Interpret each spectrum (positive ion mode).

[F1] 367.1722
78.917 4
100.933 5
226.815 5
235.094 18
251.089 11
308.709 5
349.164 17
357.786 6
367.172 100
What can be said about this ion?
Best ion formula, uncertain: C17H28NaO7+. Retention 180 s.

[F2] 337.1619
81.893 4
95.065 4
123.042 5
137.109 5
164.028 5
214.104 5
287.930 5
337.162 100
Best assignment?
Best ion formula, uncertain: C16H26NaO6+. A better scan would help confirm this. Retention 186 s.

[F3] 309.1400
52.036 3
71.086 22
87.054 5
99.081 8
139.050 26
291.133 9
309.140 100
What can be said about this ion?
By mass alone: 99.081 C6H11O+, 71.086 C5H11+. Retention 187 s.

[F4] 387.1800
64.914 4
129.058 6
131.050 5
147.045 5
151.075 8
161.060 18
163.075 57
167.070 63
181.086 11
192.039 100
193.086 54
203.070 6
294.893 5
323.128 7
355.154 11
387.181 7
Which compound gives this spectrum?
Best ion formula, uncertain: C22H27O6+. (p = 0.63). Retention 189 s.
Annotated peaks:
131.050 = C9H7O+
147.045 = C9H7O2+
151.075 = C9H11O2+
161.060 = C10H9O2+
163.075 = C10H11O2+
167.070 = C9H11O3+
181.086 = C10H13O3+
193.086 = C11H13O3+
203.070 = C12H11O3+
323.128 = C20H19O4+
355.154 = C21H23O5+
387.181 = precursor

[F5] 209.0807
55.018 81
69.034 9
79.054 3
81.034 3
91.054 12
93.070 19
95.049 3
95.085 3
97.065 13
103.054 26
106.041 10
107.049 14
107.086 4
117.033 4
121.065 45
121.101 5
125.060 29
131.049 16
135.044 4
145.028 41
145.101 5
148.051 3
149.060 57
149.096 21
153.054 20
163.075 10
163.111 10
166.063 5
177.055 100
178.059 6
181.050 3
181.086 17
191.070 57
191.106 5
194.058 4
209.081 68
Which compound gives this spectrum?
Likely Sinapaldehyde, COc1cc(C=CC=O)cc(OC)c1O (C11H12O4, [M+H]+). Likely class: Phenols. (p = 0.83). Retention 191 s.
Annotated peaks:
55.018 = C3H3O+
69.034 = C4H5O+
91.054 = C7H7+ benzyl/tropylium
93.070 = C7H9+
97.065 = C6H9O+
103.054 = C8H7+
107.049 = C7H7O+
107.086 = C8H11+
121.065 = C8H9O+
121.101 = C9H13+
125.060 = C7H9O2+
131.049 = C9H7O+
145.028 = C9H5O2+
149.060 = C9H9O2+
153.054 = C8H9O3+ from *c1cc(OC)c(O)c(OC)c1
163.075 = C10H11O2+
177.055 = C10H9O3+ feruloyl acylium
181.086 = C10H13O3+
191.070 = C11H11O3+
209.081 = precursor
Chance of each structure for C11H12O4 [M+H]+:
Sinapaldehyde, COc1cc(C=CC=O)cc(OC)c1O, p=83%
other, p=17%

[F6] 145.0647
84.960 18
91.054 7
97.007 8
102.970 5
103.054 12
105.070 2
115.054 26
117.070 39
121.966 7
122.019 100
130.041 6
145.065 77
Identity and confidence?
Composition C10H9O+; not identified further. Retention 193 s.

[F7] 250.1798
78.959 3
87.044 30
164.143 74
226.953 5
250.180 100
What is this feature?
Likely formula C15H23NO2 ([M+H]+, ion C15H24NO2+). (p = 0.87). Retention 205 s.
Annotated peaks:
87.044 = C4H7O2+
164.143 = C11H18N+
250.180 = precursor

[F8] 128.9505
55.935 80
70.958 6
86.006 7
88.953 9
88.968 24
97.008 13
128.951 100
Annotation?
Likely inorganic or metal-containing ion. (p = 0.80). Retention 207 s.

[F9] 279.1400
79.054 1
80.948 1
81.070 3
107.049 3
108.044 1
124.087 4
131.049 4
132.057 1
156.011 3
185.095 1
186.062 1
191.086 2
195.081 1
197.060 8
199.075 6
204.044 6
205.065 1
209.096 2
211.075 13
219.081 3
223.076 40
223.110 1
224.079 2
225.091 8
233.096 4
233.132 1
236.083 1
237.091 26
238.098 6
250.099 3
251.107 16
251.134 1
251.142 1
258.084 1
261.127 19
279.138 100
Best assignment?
Best ion formula, uncertain: C19H19O2+. (p = 0.80). Retention 207 s.
Annotated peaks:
81.070 = C6H9+
107.049 = C7H7O+
131.049 = C9H7O+
197.060 = C13H9O2+
199.075 = C13H11O2+
209.096 = C15H13O+
211.075 = C14H11O2+
219.081 = C16H11O+
223.076 = C15H11O2+
225.091 = C15H13O2+
233.096 = C17H13O+
237.091 = C16H13O2+
238.098 = C16H14O2+•
251.107 = C17H15O2+
261.127 = C19H17O+
279.138 = precursor

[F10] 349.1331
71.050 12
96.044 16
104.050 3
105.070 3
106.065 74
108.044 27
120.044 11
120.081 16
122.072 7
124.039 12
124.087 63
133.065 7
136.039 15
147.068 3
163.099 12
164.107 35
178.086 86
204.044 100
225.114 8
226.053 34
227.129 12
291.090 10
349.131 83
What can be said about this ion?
Tentatively Cc1cc(C)nc(NS(=O)(=O)c2ccc(NC(=O)C(C)C)cc2)n1 or a related isomer (C16H20N4O3S, [M+H]+). Likely class: Benzene and substituted derivatives. (p = 0.51). Retention 207 s.
Annotated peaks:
71.050 = C4H7O+
96.044 = C5H6NO+
106.065 = C7H8N+
108.044 = C6H6NO+
120.044 = C7H6NO+
120.081 = C8H10N+
122.072 = C6H8N3+
124.039 = C6H6NO2+
124.087 = C6H10N3+
133.065 = C9H9O+
136.039 = C7H6NO2+
163.099 = C10H13NO+•
164.107 = C10H14NO+
178.086 = C10H12NO2+
225.114 = C13H13N4+
226.053 = C10H12NO3S+
227.129 = C13H15N4+
291.090 = C13H15N4O2S+
349.131 = precursor

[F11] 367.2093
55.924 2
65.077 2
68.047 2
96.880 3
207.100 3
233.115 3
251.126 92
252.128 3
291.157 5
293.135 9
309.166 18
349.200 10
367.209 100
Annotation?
Likely formula C18H32O6 ([M+Na]+, ion C18H32NaO6+). (p = 0.87). Retention 211 s.
Annotated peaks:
251.126 = C12H20NaO4+
291.157 = C15H24NaO4+
293.135 = C14H22NaO5+
367.209 = precursor

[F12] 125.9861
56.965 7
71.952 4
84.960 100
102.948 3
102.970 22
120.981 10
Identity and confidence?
Likely calcium adduct ion: CaC3H4NO2+. (p = 0.65). Retention 215 s.

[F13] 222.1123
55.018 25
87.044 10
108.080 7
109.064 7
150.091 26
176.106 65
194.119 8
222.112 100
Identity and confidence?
Likely formula C12H15NO3 ([M+H]+, ion C12H16NO3+). (p = 0.71). Retention 217 s.
Annotated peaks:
55.018 = C3H3O+
87.044 = C4H7O2+
108.080 = C7H10N+
109.064 = C7H9O+
150.091 = C9H12NO+
176.106 = C11H14NO+
222.112 = precursor

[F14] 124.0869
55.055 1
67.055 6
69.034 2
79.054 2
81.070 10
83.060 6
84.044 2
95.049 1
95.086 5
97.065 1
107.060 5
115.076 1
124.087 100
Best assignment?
Composition C6H10N3+; not identified further. Retention 222 s.

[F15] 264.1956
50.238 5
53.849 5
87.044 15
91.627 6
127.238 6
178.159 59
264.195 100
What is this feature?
Composition C16H26NO2+; not identified further. (p = 0.98). Retention 224 s.
Annotated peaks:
87.044 = C4H7O2+
178.159 = C12H20N+
264.195 = precursor

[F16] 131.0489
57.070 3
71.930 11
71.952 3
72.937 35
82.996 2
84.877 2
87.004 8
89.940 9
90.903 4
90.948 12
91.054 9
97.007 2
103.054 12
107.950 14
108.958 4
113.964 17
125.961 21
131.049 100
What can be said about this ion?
Tentatively Cinnamic acid, O=C(O)C=Cc1ccccc1 (C9H8O2, [M+H-H2O]+). Retention 228 s.

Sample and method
Species: Homo sapiens
Mass spectrometer: Q Exactive
Sample: method: C18 reverse phase, positive mode, Q Exactive; time: visit 2; extract: ethanol-water (9:1); treatment: sleep restriction/sleep loss; material: stool
Title: ONR Primary - Stool
